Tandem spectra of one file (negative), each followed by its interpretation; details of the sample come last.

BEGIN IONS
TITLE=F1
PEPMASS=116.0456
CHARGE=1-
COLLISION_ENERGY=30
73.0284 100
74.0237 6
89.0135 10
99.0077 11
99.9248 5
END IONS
Ranked ion formulas (unconfirmed): C3H6N3O2-, score 0.18. The spectrum may be mixed. tR 639 s.

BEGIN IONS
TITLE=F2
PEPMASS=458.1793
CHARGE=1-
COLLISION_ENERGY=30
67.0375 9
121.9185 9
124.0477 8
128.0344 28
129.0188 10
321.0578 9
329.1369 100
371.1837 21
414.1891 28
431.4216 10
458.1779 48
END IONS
Best ion formula, uncertain: C20H24N7O6-. tR 639 s.
Annotated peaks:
- 128.0344: C5H6NO3-
- 321.0578: C11H9N6O6- loss of C9H15N
- 458.1779: C20H24N7O6- precursor

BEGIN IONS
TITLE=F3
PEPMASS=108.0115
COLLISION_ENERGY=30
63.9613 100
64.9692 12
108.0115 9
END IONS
Likely Hypotaurine, NCCS(=O)O (C2H7NO2S, [M-H]-). tR 636 s.
Structure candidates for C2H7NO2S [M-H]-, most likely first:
- Hypotaurine, NCCS(=O)O, p=72%
- [methyl(sulfino)amino]methane, CN(C)S(=O)O, p=13%
- CCN[SH](=O)=O, p=3%
- something else, p=12%
Annotated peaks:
- 64.9692: HO2S- loss of C2H5N
- 108.0115: C2H6NO2S- precursor

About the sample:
Species: Mus musculus
MS platform: Thermo Q Exactive HF-X Orbitrap
Material: Liver
Extract: acetonitrile/methanol/water 4/4/2
Method: HILIC negative mode
Genotype: wild type
Treatment: fed (control)
Data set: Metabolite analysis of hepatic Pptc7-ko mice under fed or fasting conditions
